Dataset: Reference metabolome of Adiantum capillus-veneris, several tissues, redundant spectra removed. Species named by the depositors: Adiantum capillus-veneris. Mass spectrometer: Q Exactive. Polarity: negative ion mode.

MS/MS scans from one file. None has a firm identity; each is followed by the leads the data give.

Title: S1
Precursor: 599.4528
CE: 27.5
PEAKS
    (59.014 m/z, 1.00) "C2H3O2-"
    (78.959 m/z, 0.03)
Assignment: Ion formula probably C34H63O8-. Estimated probability 0.89.

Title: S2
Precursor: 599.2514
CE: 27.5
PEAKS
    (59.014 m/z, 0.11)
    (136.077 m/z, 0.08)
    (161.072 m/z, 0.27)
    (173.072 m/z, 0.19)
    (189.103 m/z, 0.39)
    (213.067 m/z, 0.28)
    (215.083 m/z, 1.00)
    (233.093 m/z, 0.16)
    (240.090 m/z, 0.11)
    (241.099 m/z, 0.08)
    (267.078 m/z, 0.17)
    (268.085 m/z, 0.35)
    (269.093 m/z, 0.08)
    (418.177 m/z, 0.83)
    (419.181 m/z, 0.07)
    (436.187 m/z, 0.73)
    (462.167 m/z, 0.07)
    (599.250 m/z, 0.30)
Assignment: By mass alone: 173.072 C10H9N2O-, 161.072 C9H9N2O-, 136.077 C8H10NO-, 59.014 C2H3O2-.

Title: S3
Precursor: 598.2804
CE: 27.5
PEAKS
    (58.030 m/z, 0.07) "C2H4NO-"
    (74.025 m/z, 0.16) "C2H4NO2-"
    (86.025 m/z, 0.06) "C3H4NO2-"
    (99.056 m/z, 0.14) "C4H7N2O-"
    (128.035 m/z, 0.41) "C5H6NO3-"
    (135.056 m/z, 0.04)
    (143.046 m/z, 0.54) "C5H7N2O3-"
    (146.046 m/z, 0.05) "C5H8NO4-"
    (160.007 m/z, 0.16) "C5H6NO3S-"
    (177.034 m/z, 0.05) "C5H9N2O3S-"
    (179.046 m/z, 0.11) "C8H7N2O3-"
    (210.088 m/z, 0.12) "C9H12N3O3-"
    (254.078 m/z, 0.18) "C10H12N3O5-"
    (272.089 m/z, 0.29)
    (288.066 m/z, 0.09)
    (306.077 m/z, 1.00) "C10H16N3O6S-"
    (307.080 m/z, 0.04)
    (598.280 m/z, 0.07) "C28H44N3O9S- precursor"
Assignment: Likely formula C28H45N3O9S ([M-H]-, ion C28H44N3O9S-). Estimated probability 0.71.

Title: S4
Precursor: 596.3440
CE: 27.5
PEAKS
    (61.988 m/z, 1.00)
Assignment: Ion formula probably C31H50NO10-. Estimated probability 0.82.

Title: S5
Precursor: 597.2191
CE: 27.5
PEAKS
    (59.014 m/z, 0.45) "C2H3O2-"
    (121.029 m/z, 0.05) "C7H5O2-"
    (122.038 m/z, 0.03)
    (146.037 m/z, 0.07)
    (149.024 m/z, 0.39) "C8H5O3-"
    (150.032 m/z, 0.26) "C8H6O3-•"
    (164.048 m/z, 0.15) "C9H8O3-•"
    (165.056 m/z, 0.35) "C9H9O3-"
    (179.072 m/z, 0.13) "C10H11O3-"
    (195.066 m/z, 0.36) "C10H11O4-"
    (196.069 m/z, 0.03)
    (312.100 m/z, 0.23) "C18H16O5-•"
    (327.124 m/z, 1.00)
    (328.127 m/z, 0.05)
    (345.125 m/z, 0.06)
    (375.145 m/z, 0.24)
    (392.143 m/z, 0.03)
    (393.142 m/z, 0.04) "C16H25O11-"
Assignment: The ion is C28H37O14-. Class: Lignan glycosides. Estimated probability 1.00.

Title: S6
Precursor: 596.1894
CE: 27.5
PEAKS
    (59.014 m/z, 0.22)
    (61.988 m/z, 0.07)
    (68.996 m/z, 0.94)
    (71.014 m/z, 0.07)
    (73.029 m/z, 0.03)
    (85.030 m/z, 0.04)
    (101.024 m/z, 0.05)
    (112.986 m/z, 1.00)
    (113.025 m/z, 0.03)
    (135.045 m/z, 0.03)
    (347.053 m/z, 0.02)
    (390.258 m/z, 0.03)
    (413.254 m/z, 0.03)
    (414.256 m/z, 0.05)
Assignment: By mass alone: 101.024 C4H5O3-, 71.014 C3H3O2-, 59.014 C2H3O2-.

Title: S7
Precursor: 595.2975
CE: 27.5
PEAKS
    (57.034 m/z, 0.04)
    (59.014 m/z, 1.00) "C2H3O2-"
    (71.014 m/z, 0.32) "C3H3O2-"
    (73.029 m/z, 0.10) "C3H5O2-"
    (83.014 m/z, 0.07) "C4H3O2-"
    (85.029 m/z, 0.22) "C4H5O2-"
    (88.988 m/z, 0.05) "C2HO4-"
    (89.024 m/z, 0.04)
    (96.960 m/z, 0.04)
    (99.009 m/z, 0.05) "C4H3O3-"
    (101.024 m/z, 0.25) "C4H5O3-"
    (113.024 m/z, 0.13) "C5H5O3-"
    (161.046 m/z, 0.07) "C6H9O5-"
    (371.243 m/z, 0.05)
    (389.254 m/z, 0.42)
    (413.254 m/z, 0.68)
    (431.264 m/z, 0.25)
    (449.275 m/z, 0.11)
Assignment: Ion formula probably C27H47O14-. Estimated probability 0.89.

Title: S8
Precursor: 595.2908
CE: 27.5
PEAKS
    (61.988 m/z, 0.03)
    (78.959 m/z, 0.14)
    (96.970 m/z, 0.04)
    (133.030 m/z, 0.27) "C8H5O2-"
    (134.037 m/z, 0.11) "C8H6O2-•"
    (135.045 m/z, 0.34) "C8H7O2-"
    (137.024 m/z, 0.06) "C7H5O3-"
    (152.996 m/z, 0.15)
    (161.024 m/z, 0.92) "C9H5O3-"
    (162.028 m/z, 0.03)
    (178.027 m/z, 0.02)
    (179.035 m/z, 0.18) "C9H7O4-"
    (241.012 m/z, 0.06)
    (279.233 m/z, 0.14) "C18H31O2-"
    (315.049 m/z, 0.02)
    (433.259 m/z, 1.00) "C25H37O6- (loss of C9H6O3)"
    (434.262 m/z, 0.07)
    (595.291 m/z, 0.85) "C34H43O9- precursor"
Assignment: Ion formula probably C34H43O9-. Estimated probability 0.59.

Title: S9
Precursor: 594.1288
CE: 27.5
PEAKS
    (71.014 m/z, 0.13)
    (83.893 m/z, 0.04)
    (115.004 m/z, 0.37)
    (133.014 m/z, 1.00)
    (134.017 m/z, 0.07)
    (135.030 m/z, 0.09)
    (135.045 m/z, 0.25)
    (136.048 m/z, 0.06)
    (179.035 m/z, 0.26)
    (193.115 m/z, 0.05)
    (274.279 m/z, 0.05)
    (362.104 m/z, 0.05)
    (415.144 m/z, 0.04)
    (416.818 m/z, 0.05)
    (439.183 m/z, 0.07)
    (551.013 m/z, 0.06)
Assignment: By mass alone: 115.004 C4H3O4-, 71.014 C3H3O2-. Ranked ion formulas (unconfirmed): C26H28NO13S- (65% of fragment height).

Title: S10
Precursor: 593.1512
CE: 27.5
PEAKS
    (107.014 m/z, 0.02)
    (151.004 m/z, 0.04)
    (163.004 m/z, 0.02)
    (187.040 m/z, 0.03)
    (211.040 m/z, 0.02)
    (213.055 m/z, 0.02)
    (227.035 m/z, 0.32) "C13H7O4-"
    (229.050 m/z, 0.13) "C13H9O4-"
    (241.051 m/z, 0.02)
    (255.030 m/z, 0.59)
    (256.036 m/z, 0.05)
    (257.045 m/z, 0.07)
    (284.033 m/z, 0.69) "C15H8O6-•"
    (285.040 m/z, 1.00) "C15H9O6-"
    (286.044 m/z, 0.04)
    (593.151 m/z, 0.93) "C27H29O15- precursor"
Assignment: [M-H]- of C27H30O15; a weak lead is kaempferol-3-O-rutinoside, CC1OC(OCC2OC(Oc3c(-c4ccc(O)cc4)oc4cc(O)cc(O)c4c3=O)C(O)C(O)C2O)C(O)C(O)C1O or something close to it. Class: Flavonoids. Estimated probability 0.67.
Possible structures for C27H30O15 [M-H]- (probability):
  67% kaempferol-3-O-rutinoside, CC1OC(OCC2OC(Oc3c(-c4ccc(O)cc4)oc4cc(O)cc(O)c4c3=O)C(O)C(O)C2O)C(O)C(O)C1O
  3% Kaempferol-3-O-glucoside-3''-rhamnoside, CC1OC(OC2C(O)C(CO)OC(Oc3c(-c4ccc(O)cc4)oc4cc(O)cc(O)c4c3=O)C2O)C(O)C(O)C1O
  3% Kaempferol-7-O-neohesperidoside, CC1OC(OC2C(Oc3c(-c4ccc(O)cc4)oc4cc(O)cc(O)c4c3=O)OC(CO)C(O)C2O)C(O)C(O)C1O
  27% none of these

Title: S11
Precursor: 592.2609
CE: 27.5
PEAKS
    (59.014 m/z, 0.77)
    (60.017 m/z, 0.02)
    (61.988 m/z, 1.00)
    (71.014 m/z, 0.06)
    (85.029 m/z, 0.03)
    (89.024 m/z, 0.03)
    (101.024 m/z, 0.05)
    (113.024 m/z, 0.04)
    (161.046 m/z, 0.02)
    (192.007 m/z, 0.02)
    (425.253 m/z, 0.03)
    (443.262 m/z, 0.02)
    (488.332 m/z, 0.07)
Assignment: By mass alone: 71.014 C3H3O2-, 59.014 C2H3O2-.

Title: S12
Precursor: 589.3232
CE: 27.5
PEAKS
    (59.014 m/z, 1.00) "C2H3O2-"
    (61.988 m/z, 0.17)
    (71.014 m/z, 0.16) "C3H3O2-"
    (73.029 m/z, 0.08) "C3H5O2-"
    (85.029 m/z, 0.09) "C4H5O2-"
    (88.988 m/z, 0.06) "C2HO4-"
    (101.024 m/z, 0.11) "C4H5O3-"
    (105.035 m/z, 0.14) "C7H5O-"
    (109.030 m/z, 0.07) "C6H5O2-"
    (113.025 m/z, 0.07) "C5H5O3-"
    (133.029 m/z, 0.15) "C8H5O2-"
    (149.024 m/z, 0.10) "C8H5O3-"
    (177.019 m/z, 0.23) "C9H5O4-"
    (183.012 m/z, 0.24)
    (209.045 m/z, 0.36) "C10H9O5-"
    (503.233 m/z, 0.15)
    (545.242 m/z, 0.47)
    (545.333 m/z, 0.46)
Assignment: Ion formula probably C29H49O12-. Estimated probability 0.82.

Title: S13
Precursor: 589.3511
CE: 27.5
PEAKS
    (59.014 m/z, 0.07) "C2H3O2-"
    (78.959 m/z, 0.21) "O3P-"
    (95.050 m/z, 0.02)
    (109.066 m/z, 0.02)
    (110.985 m/z, 0.15) "CH4O4P-"
    (121.102 m/z, 0.06) "C9H13-"
    (127.077 m/z, 0.11) "C7H11O2-"
    (152.996 m/z, 0.05) "C3H6O5P-"
    (153.092 m/z, 0.03)
    (165.092 m/z, 0.16) "C10H13O2-"
    (167.011 m/z, 0.07) "C4H8O5P-"
    (183.103 m/z, 1.00) "C10H15O3-"
    (184.106 m/z, 0.03)
    (255.233 m/z, 0.70) "C16H31O2-"
    (256.236 m/z, 0.04)
    (281.250 m/z, 0.03)
    (423.252 m/z, 0.11) "C20H40O7P- (loss of C10H14O2)"
    (589.351 m/z, 0.22) "C30H54O9P- precursor"
Assignment: Tentatively the lipid PA 27:2;O (C30H55O9P, [M-H]-). Estimated probability 0.58.

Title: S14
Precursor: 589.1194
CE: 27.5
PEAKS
    (71.014 m/z, 0.16) "C3H3O2-"
    (115.004 m/z, 0.31) "C4H3O4-"
    (121.029 m/z, 0.04) "C7H5O2-"
    (133.014 m/z, 0.66) "C4H5O5-"
    (133.029 m/z, 0.11) "C8H5O2-"
    (134.038 m/z, 0.03)
    (135.045 m/z, 0.24) "C8H7O2-"
    (161.024 m/z, 0.15) "C9H5O3-"
    (177.019 m/z, 0.08) "C9H5O4-"
    (179.035 m/z, 0.25) "C9H7O4-"
    (223.076 m/z, 0.04) "C15H11O2-"
    (267.065 m/z, 0.07)
    (269.082 m/z, 0.10)
    (295.061 m/z, 0.11) "C17H11O5-"
    (311.057 m/z, 0.04)
    (313.072 m/z, 0.16) "C17H13O6-"
    (339.051 m/z, 1.00) "C18H11O7-"
    (340.054 m/z, 0.05)
Assignment: Ion formula probably C27H25O15-. Estimated probability 0.59.

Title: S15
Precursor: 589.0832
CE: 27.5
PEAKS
    (71.014 m/z, 0.12) "C3H3O2-"
    (115.004 m/z, 0.28) "C4H3O4-"
    (121.030 m/z, 0.05) "C7H5O2-"
    (133.014 m/z, 0.62) "C4H5O5-"
    (135.045 m/z, 0.13) "C8H7O2-"
    (161.025 m/z, 0.07) "C9H5O3-"
    (179.035 m/z, 0.10) "C9H7O4-"
    (195.082 m/z, 0.03)
    (223.078 m/z, 0.04) "C15H11O2-"
    (239.071 m/z, 0.03)
    (251.072 m/z, 0.06) "C16H11O3-"
    (267.066 m/z, 0.09)
    (269.081 m/z, 0.07)
    (295.061 m/z, 0.08)
    (311.055 m/z, 0.04)
    (313.071 m/z, 0.07)
    (339.051 m/z, 1.00)
    (340.054 m/z, 0.05)
Assignment: Likely formula C26H22O16 ([M-H]-, ion C26H21O16-). Estimated probability 0.95.

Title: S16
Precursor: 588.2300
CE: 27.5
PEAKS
    (59.014 m/z, 0.25) "C2H3O2-"
    (61.988 m/z, 1.00)
    (68.996 m/z, 0.04)
    (71.014 m/z, 0.09) "C3H3O2-"
    (73.029 m/z, 0.05) "C3H5O2-"
    (101.024 m/z, 0.03)
    (112.986 m/z, 0.03)
    (113.024 m/z, 0.03)
    (125.024 m/z, 0.02)
    (135.045 m/z, 0.03)
    (183.013 m/z, 0.03)
    (213.165 m/z, 0.03)
    (277.181 m/z, 0.63) "C17H25O3-"
    (278.184 m/z, 0.03)
    (301.181 m/z, 0.14) "C19H25O3-"
    (319.190 m/z, 0.02)
    (341.182 m/z, 0.02)
    (545.241 m/z, 0.11)
Assignment: Ion formula probably C26H38NO14-. Estimated probability 0.59.

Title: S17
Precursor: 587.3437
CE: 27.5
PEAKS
    (59.014 m/z, 1.00) "C2H3O2-"
    (71.014 m/z, 0.03)
    (467.301 m/z, 0.09) "C26H43O7- (loss of C4H8O4)"
    (485.314 m/z, 0.04) "C26H45O8- (loss of C4H6O3)"
    (527.322 m/z, 0.04)
Assignment: Ion formula probably C30H51O11-. Estimated probability 0.78.

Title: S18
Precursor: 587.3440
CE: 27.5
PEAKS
    (59.014 m/z, 1.00) "C2H3O2-"
    (60.017 m/z, 0.03)
    (61.988 m/z, 0.03)
    (467.301 m/z, 0.02)
Assignment: Ion formula probably C30H51O11-. Estimated probability 0.78.

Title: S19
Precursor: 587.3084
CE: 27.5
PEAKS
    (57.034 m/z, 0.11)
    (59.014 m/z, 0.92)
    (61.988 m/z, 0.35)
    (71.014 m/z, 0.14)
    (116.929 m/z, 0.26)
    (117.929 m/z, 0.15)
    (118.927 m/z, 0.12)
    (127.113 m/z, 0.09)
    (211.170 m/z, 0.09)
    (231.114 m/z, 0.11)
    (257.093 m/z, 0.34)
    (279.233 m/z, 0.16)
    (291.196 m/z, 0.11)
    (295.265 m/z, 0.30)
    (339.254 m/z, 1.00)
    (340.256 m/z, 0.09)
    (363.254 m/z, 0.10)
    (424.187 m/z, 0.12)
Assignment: By mass alone: 127.113 C8H15O-, 71.014 C3H3O2-, 59.014 C2H3O2-, 57.034 C3H5O-.

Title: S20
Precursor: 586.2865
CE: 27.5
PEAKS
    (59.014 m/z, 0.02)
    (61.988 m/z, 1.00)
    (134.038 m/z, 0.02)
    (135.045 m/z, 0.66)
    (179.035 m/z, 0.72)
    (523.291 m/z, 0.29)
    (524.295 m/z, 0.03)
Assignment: Ranked ion formulas (unconfirmed): C28H44NO12- (88% of fragment height). Under C28H44NO12-: peaks explained: 179.035 C9H7O4-, 135.045 C8H7O2-.

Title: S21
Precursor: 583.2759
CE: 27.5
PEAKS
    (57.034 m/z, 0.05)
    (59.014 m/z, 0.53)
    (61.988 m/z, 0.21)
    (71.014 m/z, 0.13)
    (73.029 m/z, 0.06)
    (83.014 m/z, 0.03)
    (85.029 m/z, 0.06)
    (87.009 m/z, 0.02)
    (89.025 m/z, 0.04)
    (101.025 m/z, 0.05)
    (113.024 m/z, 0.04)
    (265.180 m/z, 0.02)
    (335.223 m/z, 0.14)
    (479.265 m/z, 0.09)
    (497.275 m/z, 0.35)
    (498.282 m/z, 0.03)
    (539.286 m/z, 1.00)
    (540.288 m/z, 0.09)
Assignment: The ion is C29H43O12-.

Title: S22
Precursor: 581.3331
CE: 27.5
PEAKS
    (59.014 m/z, 1.00) "C2H3O2-"
    (61.988 m/z, 0.04)
    (94.981 m/z, 0.03)
Assignment: Likely formula C31H50O10 ([M-H]-, ion C31H49O10-). Estimated probability 0.72.
Possible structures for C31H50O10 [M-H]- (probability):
  40% C=CC1(C)C=C2CCC3C(C)(C)C(OC4OC(CO)C(O)C4O)CCC3(C)C2CC1OC1OC(C)C(O)C(O)C1O
  60% none of these

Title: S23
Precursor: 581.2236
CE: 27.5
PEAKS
    (59.014 m/z, 1.00) "C2H3O2-"
    (269.082 m/z, 0.09) "C16H13O4-"
    (283.099 m/z, 0.03)
    (299.093 m/z, 0.06) "C17H15O5-"
    (311.092 m/z, 0.10) "C18H15O5-"
    (314.116 m/z, 0.13) "C18H18O5-•"
    (326.116 m/z, 0.09)
    (329.139 m/z, 0.49) "C19H21O5-"
    (330.142 m/z, 0.03)
    (341.139 m/z, 0.29)
    (343.130 m/z, 0.03)
Assignment: Ion formula probably C28H37O13-. Estimated probability 0.83.

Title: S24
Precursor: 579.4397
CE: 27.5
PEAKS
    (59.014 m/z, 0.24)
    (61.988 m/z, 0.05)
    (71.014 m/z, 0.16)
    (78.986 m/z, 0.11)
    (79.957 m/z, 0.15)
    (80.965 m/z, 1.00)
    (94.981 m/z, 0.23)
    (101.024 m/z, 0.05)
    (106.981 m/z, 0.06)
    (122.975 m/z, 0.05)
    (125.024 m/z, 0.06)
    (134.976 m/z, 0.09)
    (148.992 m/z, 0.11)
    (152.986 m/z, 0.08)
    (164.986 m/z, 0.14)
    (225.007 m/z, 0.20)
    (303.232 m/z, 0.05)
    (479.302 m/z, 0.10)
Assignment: By mass alone: 125.024 C6H5O3-, 101.024 C4H5O3-, 71.014 C3H3O2-, 59.014 C2H3O2-.

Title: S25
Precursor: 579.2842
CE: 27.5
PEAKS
    (71.014 m/z, 0.07) "C3H3O2-"
    (78.986 m/z, 0.05) "CH3O2S-"
    (79.957 m/z, 0.11)
    (80.965 m/z, 0.64) "HO3S-"
    (85.030 m/z, 0.02)
    (87.009 m/z, 0.03) "C3H3O3-"
    (94.981 m/z, 0.14) "CH3O3S-"
    (101.024 m/z, 0.02)
    (106.981 m/z, 0.03) "C2H3O3S-"
    (122.976 m/z, 0.03) "C2H3O4S-"
    (125.025 m/z, 0.02)
    (134.976 m/z, 0.05) "C3H3O4S-"
    (148.991 m/z, 0.06) "C4H5O4S-"
    (152.986 m/z, 0.05) "C3H5O5S-"
    (164.986 m/z, 0.10) "C4H5O5S-"
    (225.007 m/z, 0.13) "C6H9O7S-"
    (299.044 m/z, 0.03)
    (579.284 m/z, 1.00) "C27H47O11S- precursor"
Assignment: Probably SQMG 18:2, C27H48O11S, as [M-H]-. Estimated probability 0.85.
